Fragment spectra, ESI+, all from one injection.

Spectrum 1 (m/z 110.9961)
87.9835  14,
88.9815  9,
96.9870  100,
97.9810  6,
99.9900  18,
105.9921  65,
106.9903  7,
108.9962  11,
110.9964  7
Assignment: Reads as inorganic or metal-containing ion. RT 7.6 min.

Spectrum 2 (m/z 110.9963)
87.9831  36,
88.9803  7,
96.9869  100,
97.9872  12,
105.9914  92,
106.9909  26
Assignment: Reads as inorganic or metal-containing ion. RT 7.6 min.

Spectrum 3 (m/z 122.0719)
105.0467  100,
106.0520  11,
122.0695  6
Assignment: Composition C6H8N3+; not identified further. This scan alone may not settle the call. RT 7.7 min.

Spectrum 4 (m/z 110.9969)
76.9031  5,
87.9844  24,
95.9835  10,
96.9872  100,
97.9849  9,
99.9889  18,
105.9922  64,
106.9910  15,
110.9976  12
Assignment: Reads as inorganic or metal-containing ion. RT 7.7 min.

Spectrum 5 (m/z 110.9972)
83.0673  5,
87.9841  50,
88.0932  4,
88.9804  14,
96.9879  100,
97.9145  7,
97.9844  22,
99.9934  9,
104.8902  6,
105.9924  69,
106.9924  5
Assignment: Reads as inorganic or metal-containing ion. This scan alone may not settle the call. RT 7.7 min.

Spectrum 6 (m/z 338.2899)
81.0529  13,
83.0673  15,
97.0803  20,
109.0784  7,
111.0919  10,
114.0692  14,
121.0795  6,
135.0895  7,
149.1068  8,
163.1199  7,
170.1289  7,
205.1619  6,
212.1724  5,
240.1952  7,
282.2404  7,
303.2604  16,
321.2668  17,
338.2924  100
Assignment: Low-mass fragments fit 111.0919 C6H11N2+. RT 7.8 min.

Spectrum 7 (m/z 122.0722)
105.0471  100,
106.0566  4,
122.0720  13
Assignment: Best ion formula, uncertain: C6H8N3+. This scan alone may not settle the call. RT 7.8 min.

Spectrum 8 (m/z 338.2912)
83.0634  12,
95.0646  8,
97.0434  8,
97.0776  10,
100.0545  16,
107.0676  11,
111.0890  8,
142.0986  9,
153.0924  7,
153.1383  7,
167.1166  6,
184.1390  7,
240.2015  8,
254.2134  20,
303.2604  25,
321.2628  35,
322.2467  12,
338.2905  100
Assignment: Mass differences fit NH3 to 321.2628. Low-mass fragments fit 153.1383 C9H17N2+. RT 7.8 min.

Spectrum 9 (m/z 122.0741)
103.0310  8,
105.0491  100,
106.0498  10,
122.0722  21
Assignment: Best ion formula, uncertain: C3H12N3S+. This scan alone may not settle the call. RT 8.0 min.

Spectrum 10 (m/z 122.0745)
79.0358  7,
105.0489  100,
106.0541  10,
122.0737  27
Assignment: Best ion formula, uncertain: C3H12N3S+. RT 8.0 min.
Fragment ions: 105.0489: C3H9N2S+ (NH3 lost); 122.0737: precursor
Candidates for C3H11N3S [M+H]+, with the chance of each: NCCNCSN (in silico), p=0.07; NC(N)NCCS (in silico), p=0.03; none of these, p=0.90

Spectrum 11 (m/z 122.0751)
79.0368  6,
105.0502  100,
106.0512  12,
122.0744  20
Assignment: Best ion formula, uncertain: C3H12N3S+. This scan alone may not settle the call. RT 8.1 min.

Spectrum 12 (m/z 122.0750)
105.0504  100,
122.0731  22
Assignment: Best ion formula, uncertain: C3H12N3S+. This scan alone may not settle the call. RT 8.1 min.

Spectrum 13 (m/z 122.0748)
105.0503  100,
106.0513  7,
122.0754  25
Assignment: Best ion formula, uncertain: C3H12N3S+. This scan alone may not settle the call. RT 8.1 min.

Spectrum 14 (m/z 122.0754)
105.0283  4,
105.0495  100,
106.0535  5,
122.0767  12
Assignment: Best ion formula, uncertain: C3H12N3S+. This scan alone may not settle the call. RT 8.2 min.

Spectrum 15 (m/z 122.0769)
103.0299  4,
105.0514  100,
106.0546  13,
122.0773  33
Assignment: Best ion formula, uncertain: C5H10F2N+. This scan alone may not settle the call. RT 8.2 min.
Fragment ions: 105.0514: C5H7F2+ (NH3 lost); 122.0773: precursor

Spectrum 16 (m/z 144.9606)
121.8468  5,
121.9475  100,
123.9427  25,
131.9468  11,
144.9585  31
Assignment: Reads as inorganic or metal-containing ion. RT 8.2 min.

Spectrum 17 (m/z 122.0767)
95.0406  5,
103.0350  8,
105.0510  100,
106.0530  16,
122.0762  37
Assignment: Best ion formula, uncertain: C5H10F2N+. This scan alone may not settle the call. RT 8.3 min.
Fragment ions: 105.0510: C5H7F2+ (NH3 lost); 122.0762: precursor

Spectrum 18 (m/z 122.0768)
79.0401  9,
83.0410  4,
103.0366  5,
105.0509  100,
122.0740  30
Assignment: Best ion formula, uncertain: C5H10F2N+. This scan alone may not settle the call. RT 8.3 min.
Fragment ions: 105.0509: C5H7F2+ (NH3 lost)

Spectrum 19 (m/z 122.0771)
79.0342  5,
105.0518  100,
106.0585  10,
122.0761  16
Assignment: Best ion formula, uncertain: C5H10F2N+. This scan alone may not settle the call. RT 8.3 min.
Fragment ions: 79.0342: C3H5F2+ (C2H5N lost); 105.0518: C5H7F2+ (NH3 lost); 122.0761: precursor

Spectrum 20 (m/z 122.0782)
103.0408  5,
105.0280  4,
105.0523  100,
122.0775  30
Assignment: Best ion formula, uncertain: C5H10F2N+. This scan alone may not settle the call. RT 8.5 min.

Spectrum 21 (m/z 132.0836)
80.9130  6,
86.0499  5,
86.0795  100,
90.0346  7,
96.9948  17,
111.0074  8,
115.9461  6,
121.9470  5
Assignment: No annotation. RT 8.5 min.

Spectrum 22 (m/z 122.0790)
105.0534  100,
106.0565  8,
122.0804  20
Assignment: Best ion formula, uncertain: C4H12NO3+. RT 8.6 min.
Fragment ions: 105.0534: C4H9O3+ (NH3 lost); 122.0804: precursor

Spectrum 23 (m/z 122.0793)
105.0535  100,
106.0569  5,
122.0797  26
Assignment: Mass differences fit NH3 to 105.0535. Low-mass fragments fit 105.0535 C4H9O3+. RT 8.6 min.

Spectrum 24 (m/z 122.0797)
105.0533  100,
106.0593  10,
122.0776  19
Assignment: Mass differences fit NH3 to 105.0533. Low-mass fragments fit 105.0533 C4H9O3+. RT 8.6 min.

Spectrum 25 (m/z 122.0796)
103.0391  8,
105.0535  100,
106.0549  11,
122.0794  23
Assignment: Mass differences fit NH3 to 105.0535. Low-mass fragments fit 105.0535 C4H9O3+. RT 8.6 min.

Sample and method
Organism listed for the study: Homo sapiens
Acquired on: maXis
Run details: extract: SPE, 100% methanol elution; material: culture supernatant; setting: aerobic; medium: tryptic soy broth; method: C18 reverse phase, positive ESI, maXis Impact HD; strain: Staphylococcus epidermidis NIHLM001
Study: HMP cultures full set
